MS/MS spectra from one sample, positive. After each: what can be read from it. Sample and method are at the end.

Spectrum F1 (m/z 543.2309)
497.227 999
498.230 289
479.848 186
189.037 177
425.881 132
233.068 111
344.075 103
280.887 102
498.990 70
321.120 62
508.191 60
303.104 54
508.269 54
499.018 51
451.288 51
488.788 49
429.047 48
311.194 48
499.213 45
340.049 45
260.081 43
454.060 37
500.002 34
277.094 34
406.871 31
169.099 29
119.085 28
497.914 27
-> Precursor loses CH2O2 to 497.227. Formula candidates: C32H35N2O4S+ (54% of fragment height). Elutes at 11.1 min.

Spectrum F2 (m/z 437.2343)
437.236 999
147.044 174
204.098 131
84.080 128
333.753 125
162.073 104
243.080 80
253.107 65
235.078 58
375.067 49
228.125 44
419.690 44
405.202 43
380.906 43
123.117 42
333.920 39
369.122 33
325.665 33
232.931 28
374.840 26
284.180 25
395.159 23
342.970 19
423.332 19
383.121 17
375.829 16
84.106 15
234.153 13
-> No confident match or formula. Elutes at 11.2 min.

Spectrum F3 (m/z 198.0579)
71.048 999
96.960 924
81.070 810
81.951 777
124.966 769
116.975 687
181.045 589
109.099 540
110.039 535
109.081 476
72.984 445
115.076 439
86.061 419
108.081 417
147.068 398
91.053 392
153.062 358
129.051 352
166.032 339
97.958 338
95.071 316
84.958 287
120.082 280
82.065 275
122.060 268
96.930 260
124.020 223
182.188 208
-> Precursor loses CH4O to 166.032. Elutes at 11.6 min.

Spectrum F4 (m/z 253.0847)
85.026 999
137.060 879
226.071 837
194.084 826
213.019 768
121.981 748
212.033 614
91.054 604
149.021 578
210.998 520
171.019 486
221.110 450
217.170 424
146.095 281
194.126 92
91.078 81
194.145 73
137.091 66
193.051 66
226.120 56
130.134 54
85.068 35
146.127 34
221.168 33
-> Unknown. Elutes at 11.6 min.

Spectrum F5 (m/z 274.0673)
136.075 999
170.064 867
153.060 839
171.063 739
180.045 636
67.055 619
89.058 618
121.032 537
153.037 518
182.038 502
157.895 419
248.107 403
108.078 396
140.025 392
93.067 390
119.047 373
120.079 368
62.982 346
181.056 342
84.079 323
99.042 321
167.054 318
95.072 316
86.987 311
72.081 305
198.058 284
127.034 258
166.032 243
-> Unknown. Elutes at 11.6 min.

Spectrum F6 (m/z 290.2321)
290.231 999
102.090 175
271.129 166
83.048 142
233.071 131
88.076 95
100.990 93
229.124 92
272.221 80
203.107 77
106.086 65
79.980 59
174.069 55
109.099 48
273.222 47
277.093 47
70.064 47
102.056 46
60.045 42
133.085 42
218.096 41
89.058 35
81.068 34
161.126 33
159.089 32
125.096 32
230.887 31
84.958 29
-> Precursor loses H2O to 272.221. C15H32NO4+; most likely C15H31NO4 as [M+H]+. No structure assigned. Elutes at 11.8 min.

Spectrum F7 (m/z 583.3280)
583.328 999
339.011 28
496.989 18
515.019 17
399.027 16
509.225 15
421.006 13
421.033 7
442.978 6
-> Ion formula probably C25H52NaO13+. This ion alone may not settle the call. Elutes at 12.4 min.

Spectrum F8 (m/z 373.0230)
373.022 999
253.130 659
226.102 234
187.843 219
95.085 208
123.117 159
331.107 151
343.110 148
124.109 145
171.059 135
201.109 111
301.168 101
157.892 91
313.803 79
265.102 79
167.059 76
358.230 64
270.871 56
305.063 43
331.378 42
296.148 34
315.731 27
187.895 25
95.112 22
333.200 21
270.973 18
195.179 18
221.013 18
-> No annotation. Elutes at 12.5 min.

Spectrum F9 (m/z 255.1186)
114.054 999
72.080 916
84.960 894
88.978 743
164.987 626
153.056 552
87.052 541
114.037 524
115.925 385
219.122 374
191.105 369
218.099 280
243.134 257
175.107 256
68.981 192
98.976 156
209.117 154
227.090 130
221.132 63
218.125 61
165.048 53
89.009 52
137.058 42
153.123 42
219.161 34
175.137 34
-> No confident match or formula. Elutes at 12.6 min.

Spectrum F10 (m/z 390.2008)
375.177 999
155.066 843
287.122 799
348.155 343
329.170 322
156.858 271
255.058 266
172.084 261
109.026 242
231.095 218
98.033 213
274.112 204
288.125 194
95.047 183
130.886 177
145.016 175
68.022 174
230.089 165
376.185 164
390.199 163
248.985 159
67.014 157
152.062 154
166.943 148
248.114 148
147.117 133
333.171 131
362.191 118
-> Precursor loses C3H6 to 348.155. Elutes at 12.7 min.

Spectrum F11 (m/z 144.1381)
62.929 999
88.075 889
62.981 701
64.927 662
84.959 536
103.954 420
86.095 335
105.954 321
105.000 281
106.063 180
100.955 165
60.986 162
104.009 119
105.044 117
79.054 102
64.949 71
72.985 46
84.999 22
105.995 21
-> Precursor loses C4H8 to 88.075. C8H18NO+; most likely C8H17NO as [M+H]+. No structure assigned. Some main peaks are unassigned, so the spectrum may be mixed. Elutes at 12.8 min.

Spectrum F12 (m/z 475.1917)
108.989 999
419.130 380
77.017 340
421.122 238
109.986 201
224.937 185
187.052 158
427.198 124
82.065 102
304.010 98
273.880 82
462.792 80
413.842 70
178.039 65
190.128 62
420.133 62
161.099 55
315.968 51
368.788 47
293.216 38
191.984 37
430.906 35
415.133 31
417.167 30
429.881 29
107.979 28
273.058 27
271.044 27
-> Precursor loses C4H8 to 419.130. Elutes at 12.8 min.

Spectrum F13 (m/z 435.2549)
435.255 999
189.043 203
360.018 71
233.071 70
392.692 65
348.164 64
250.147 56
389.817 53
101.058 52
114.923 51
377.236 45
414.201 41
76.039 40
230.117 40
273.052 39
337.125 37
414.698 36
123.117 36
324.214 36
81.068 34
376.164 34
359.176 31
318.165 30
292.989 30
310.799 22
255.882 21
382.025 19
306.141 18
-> No annotation. Elutes at 12.9 min.

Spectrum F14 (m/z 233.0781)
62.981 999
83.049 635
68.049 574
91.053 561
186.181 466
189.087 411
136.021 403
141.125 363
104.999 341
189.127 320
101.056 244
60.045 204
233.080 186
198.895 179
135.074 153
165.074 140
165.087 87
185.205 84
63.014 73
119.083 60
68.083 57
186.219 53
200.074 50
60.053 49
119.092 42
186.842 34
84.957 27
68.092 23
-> Precursor loses CO2 to 189.087. Elutes at 13.0 min.

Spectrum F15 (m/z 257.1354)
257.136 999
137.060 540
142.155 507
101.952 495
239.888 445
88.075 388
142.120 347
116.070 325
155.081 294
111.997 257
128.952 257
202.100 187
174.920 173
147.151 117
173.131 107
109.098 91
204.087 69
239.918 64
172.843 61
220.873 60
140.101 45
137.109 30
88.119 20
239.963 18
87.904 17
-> No confident match or formula. Elutes at 13.1 min.

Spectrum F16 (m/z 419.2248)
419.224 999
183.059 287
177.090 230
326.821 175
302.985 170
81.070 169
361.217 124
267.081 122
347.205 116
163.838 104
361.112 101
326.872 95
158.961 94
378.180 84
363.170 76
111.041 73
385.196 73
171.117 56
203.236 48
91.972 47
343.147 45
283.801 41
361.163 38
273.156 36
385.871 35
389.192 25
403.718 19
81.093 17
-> Not annotated. Elutes at 13.5 min.

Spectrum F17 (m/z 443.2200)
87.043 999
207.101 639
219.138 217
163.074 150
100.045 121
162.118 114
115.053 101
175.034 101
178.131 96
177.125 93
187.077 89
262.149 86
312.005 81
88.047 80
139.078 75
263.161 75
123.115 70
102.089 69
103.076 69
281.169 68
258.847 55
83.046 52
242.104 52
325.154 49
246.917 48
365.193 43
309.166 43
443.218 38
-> Not annotated. Elutes at 13.6 min.

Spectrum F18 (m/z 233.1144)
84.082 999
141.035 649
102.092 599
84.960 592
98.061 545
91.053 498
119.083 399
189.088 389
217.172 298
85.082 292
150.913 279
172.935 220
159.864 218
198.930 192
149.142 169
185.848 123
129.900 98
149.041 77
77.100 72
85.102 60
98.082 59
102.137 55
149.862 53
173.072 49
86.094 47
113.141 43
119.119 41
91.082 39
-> Not annotated. Elutes at 13.6 min.

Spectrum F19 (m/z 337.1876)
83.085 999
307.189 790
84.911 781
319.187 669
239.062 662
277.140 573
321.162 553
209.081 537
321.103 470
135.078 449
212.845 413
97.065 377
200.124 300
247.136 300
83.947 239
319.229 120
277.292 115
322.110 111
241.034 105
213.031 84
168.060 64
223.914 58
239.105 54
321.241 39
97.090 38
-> Unknown. Elutes at 13.8 min.

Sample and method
Source: Homo sapiens
Mass spectrometer: 6540 Q-TOF LC/MS
This injection: material: MAIT cells (CD161+ TCR Va7.2+), intracellular extract; treatment: IL-12/IL-18 cytokines; time: 16 h
Title: Metabolomics Workbench ST001653 - GNPS Mucosal-Associated-Invariant-T (MAIT) cells stimulated with IL-12/IL-12, anti-CD3/CD28 or both for 16 hours
